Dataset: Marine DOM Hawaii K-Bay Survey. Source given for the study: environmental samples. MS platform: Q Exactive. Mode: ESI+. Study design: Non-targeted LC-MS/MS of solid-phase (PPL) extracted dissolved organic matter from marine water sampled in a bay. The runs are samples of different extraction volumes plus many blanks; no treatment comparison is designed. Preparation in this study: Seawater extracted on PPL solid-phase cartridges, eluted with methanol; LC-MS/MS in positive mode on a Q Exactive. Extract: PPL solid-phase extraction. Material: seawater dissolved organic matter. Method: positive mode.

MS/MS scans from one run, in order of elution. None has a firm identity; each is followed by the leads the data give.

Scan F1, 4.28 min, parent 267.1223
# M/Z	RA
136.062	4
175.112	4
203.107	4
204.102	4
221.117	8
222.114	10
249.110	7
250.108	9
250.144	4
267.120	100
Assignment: Neutral losses: CH2O2 to 221.117, CH2O2 + H2O to 203.107.

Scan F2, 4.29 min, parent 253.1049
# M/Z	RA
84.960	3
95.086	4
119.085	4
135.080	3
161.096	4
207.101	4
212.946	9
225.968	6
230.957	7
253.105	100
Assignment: Best ion formula, uncertain: C11H18NaO5+. This ion alone may not settle the call.

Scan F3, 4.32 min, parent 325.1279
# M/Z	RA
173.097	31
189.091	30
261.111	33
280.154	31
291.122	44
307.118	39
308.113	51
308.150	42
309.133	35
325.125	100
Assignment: Reads as calcium adduct ion (CaC13H23N3O4+).

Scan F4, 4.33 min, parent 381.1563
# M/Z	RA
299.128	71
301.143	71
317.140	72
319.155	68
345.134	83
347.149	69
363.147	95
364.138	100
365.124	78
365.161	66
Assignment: Neutral losses: H2O to 363.147, 2 H2O to 345.134, CH2O2 + H2O to 317.140.

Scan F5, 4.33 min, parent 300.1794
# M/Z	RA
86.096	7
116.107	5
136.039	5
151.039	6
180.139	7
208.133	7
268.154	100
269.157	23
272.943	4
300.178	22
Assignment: Best ion formula, uncertain: C15H26NO5+. This scan alone may not settle the call.
Peak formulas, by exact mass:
  300.178 C15H26NO5+ (precursor)
  268.154 C14H22NO4+ (loss of CH4O)
  208.133 C12H18NO2+ (loss of C3H8O3)
  180.139 C11H18NO+ (loss of C4H8O4)
  151.039 C8H7O3+ (loss of C7H19NO2)
  136.039 C7H6NO2+ (loss of C8H20O3)
  116.107 C6H14NO+ (loss of C9H12O4)
  86.096 C5H12N+

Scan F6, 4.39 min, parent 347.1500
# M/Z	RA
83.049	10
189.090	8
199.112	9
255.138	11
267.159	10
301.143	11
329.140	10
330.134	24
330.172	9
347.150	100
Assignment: Best ion formula, uncertain: C19H23O6+. Possibly formed in the source.
Peak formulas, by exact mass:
  347.150 C19H23O6+ (precursor)
  329.140 C19H21O5+ (loss of H2O)
  301.143 C18H21O4+ (loss of CH2O2)
  255.138 C17H19O2+ (loss of C2H4O4)
  199.112 C14H15O+ (loss of C5H8O5)
  189.090 C12H13O2+ (loss of C7H10O4)
  83.049 C5H7O+

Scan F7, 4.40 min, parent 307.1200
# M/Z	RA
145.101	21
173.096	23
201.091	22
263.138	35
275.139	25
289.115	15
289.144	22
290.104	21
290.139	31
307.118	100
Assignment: Reads as calcium adduct ion (CaC13H21N3O3+).

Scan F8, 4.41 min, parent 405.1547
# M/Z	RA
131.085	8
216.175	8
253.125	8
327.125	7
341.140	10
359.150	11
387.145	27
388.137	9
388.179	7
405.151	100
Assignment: Neutral losses: H2O to 387.145, CH2O2 to 359.150, CH2O2 + H2O to 341.140.

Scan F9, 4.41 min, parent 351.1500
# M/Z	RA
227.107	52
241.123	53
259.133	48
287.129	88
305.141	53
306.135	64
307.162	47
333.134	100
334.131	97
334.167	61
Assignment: Reads as calcium adduct ion (CaC14H31O5S+).

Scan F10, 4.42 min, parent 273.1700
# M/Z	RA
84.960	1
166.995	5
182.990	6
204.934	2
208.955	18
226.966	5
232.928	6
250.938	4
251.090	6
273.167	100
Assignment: Unassigned.

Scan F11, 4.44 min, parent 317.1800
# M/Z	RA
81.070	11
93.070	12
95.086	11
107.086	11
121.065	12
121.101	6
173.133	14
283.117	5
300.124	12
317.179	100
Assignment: By mass alone: 173.133 C13H17+, 121.101 C9H13+, 107.086 C8H11+, 95.086 C7H11+, 93.070 C7H9+, 81.070 C6H9+.

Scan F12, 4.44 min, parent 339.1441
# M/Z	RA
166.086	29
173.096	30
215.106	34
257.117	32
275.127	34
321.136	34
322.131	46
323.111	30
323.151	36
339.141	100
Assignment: Neutral losses: CH2O2 + H2O to 275.127.

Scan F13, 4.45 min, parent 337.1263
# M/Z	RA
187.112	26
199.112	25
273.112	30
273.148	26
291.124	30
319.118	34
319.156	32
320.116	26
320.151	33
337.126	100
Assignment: Best ion formula, uncertain: C17H21O7+. This scan alone may not settle the call.
Peak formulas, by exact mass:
  337.126 C17H21O7+ (precursor)
  319.118 C17H19O6+ (loss of H2O)
  291.124 C16H19O5+ (loss of CH2O2)
  273.112 C16H17O4+ (loss of CH2O2 + H2O)
  199.112 C14H15O+ (loss of C3H6O6)
  187.112 C13H15O+ (loss of C4H6O6)

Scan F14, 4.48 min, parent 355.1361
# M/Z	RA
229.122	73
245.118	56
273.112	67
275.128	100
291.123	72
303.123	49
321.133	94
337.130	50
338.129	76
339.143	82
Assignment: Reads as calcium adduct ion (CaC15H27N2O3S+).

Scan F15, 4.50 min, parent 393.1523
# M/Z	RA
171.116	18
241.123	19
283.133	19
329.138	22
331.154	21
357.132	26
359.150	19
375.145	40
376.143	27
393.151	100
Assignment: Neutral losses: 2 H2O to 357.132. By mass alone: 171.116 C13H15+.
